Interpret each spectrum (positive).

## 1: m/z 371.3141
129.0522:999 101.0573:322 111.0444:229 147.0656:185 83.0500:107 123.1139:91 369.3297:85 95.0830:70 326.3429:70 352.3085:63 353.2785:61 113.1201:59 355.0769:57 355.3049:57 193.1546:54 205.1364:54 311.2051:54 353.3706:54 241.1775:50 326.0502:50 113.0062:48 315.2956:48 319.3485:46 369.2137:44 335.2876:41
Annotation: Composition C22H43O4+; not identified further. This scan alone may not settle the call. Some main peaks are unassigned, so the spectrum may be mixed. tR 500 s.

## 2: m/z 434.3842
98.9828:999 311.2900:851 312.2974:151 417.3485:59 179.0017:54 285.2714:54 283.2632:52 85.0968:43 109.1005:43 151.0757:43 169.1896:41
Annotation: Composition C24H52NO5+; not identified further. Some main peaks are unassigned, so the spectrum may be mixed. tR 491 s.

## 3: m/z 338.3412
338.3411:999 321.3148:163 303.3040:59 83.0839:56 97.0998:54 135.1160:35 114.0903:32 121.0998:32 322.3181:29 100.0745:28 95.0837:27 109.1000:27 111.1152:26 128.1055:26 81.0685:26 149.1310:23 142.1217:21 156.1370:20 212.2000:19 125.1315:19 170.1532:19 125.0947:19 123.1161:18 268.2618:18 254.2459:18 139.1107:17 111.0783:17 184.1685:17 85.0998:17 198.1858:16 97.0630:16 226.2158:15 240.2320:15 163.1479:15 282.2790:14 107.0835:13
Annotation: Probably FA 22:1 amide, C22H43NO, as [M+H]+. This scan alone may not settle the call. Confidence 0.82. tR 502 s.
Peak formulas, by exact mass: 338.3411 precursor; 321.3148 C22H41O+ loss of NH3; 303.3040 C22H39+ loss of H2O + NH3; 282.2790 C18H36NO+ loss of C4H8; 268.2618 C17H34NO+ loss of C5H10; 254.2459 C16H32NO+ loss of C6H12; 240.2320 C15H30NO+ loss of C7H14; 226.2158 C14H28NO+ loss of C8H16; 212.2000 C13H26NO+ loss of C9H18; 198.1858 C12H24NO+ loss of C10H20; 184.1685 C11H22NO+ loss of C11H22; 170.1532 C10H20NO+ loss of C12H24; 163.1479 C12H19+ loss of C10H25NO; 156.1370 C9H18NO+ loss of C13H26; 142.1217 C8H16NO+ loss of C14H28; 139.1107 C9H15O+ loss of C13H29N; 135.1160 C10H15+; 125.1315 C9H17+; 123.1161 C9H15+; 114.0903 C6H12NO+; 109.1000 C8H13+

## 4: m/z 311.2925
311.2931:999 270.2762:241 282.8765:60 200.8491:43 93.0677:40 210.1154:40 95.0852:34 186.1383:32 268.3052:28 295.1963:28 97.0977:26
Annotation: Ion formula probably C20H39O2+. This scan alone may not settle the call. tR 491 s.

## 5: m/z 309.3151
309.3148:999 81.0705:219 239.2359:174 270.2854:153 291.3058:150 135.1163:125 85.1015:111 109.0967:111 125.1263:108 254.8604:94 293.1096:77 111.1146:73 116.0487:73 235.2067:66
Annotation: Ion formula probably C21H41O+. Confidence 0.81. tR 487 s.
Structure candidates for C21H40O [M+H]+, most likely first: 13% 6Z,9Z-Heneicosadien-11R-ol, CCCCCC=CCC=CC(O)CCCCCCCCCC; 87% something else
Peak formulas, by exact mass: 309.3148 precursor; 291.3058 C21H39+ loss of H2O; 239.2359 C16H31O+ loss of C5H10; 135.1163 C10H15+ loss of C11H26O; 85.1015 C6H13+; 81.0705 C6H9+

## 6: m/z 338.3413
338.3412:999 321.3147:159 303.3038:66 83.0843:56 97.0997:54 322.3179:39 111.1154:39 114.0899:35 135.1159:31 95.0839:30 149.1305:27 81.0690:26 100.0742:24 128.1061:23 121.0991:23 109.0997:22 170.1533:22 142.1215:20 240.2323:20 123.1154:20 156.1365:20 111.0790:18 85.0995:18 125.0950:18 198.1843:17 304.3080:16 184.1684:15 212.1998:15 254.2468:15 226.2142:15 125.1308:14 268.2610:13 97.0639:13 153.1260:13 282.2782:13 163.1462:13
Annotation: Composition C22H44NO+; not identified further. This scan alone may not settle the call. tR 501 s.

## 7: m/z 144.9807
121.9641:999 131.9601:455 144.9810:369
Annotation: Likely inorganic or metal-containing ion. Confidence 0.80. tR 498 s.

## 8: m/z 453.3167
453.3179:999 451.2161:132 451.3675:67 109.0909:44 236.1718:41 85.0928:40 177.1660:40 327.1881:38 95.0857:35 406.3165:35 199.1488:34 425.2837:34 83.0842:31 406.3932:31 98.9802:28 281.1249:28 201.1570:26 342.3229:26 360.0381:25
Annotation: Mass differences fit C2H4 to 425.2837. Low-mass fragments fit 95.0857 C7H11+. Formula: undetermined. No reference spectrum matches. tR 494 s.

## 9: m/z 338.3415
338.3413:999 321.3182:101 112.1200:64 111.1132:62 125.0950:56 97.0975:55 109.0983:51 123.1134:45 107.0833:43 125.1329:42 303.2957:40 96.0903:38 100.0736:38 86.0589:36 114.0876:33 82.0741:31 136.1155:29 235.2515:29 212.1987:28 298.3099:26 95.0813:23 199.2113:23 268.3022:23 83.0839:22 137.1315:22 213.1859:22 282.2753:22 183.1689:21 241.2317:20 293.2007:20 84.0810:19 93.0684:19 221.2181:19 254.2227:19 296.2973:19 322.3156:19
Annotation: Composition C22H44NO+; not identified further. tR 498 s.

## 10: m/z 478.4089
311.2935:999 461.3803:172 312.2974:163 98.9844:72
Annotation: Composition C26H56NO6+; not identified further. Some main peaks are unassigned, so the spectrum may be mixed. tR 489 s.

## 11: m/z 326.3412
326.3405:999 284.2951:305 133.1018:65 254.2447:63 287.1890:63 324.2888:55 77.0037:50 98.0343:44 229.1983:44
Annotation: Ion formula probably C21H44NO+. tR 498 s.

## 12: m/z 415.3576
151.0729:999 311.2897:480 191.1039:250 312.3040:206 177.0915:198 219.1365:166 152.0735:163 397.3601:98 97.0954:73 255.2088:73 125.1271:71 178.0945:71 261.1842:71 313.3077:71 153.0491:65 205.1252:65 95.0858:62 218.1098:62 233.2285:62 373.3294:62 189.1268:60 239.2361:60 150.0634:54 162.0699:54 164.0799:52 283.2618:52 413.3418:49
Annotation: Ion formula probably C28H47O2+. Some main peaks are unassigned, so the spectrum may be mixed. tR 488 s.

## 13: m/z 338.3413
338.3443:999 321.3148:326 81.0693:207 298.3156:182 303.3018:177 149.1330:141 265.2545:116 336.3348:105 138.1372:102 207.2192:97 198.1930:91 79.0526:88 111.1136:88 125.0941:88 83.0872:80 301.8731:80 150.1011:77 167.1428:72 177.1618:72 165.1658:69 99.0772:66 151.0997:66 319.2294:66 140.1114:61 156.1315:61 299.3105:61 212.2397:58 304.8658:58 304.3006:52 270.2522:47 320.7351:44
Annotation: Mass differences fit NH3 to 321.3148. Low-mass fragments fit 81.0693 C6H9+. Formula: undetermined. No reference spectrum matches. tR 497 s.

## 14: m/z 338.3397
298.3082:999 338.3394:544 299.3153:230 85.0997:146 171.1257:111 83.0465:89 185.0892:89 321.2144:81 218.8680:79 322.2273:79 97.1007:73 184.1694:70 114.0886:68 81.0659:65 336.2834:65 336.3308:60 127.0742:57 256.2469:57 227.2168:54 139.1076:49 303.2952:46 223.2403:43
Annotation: Ion formula probably C22H44NO+. This scan alone may not settle the call. Confidence 0.89. tR 495 s.
Peak formulas, by exact mass: 338.3394 precursor; 298.3082 C19H40NO+ loss of C3H4; 223.2403 C16H31+ loss of C6H13NO; 184.1694 C11H22NO+ loss of C11H22; 97.1007 C7H13+

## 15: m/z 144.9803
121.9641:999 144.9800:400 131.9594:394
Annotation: Likely inorganic or metal-containing ion. Confidence 0.80. tR 486 s.

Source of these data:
Organism or sample type: Homo sapiens
Mass spectrometer: maXis impact HD
Sample: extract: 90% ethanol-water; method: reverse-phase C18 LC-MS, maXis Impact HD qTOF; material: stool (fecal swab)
Project: American Gut Phase 1 - Metabolomics
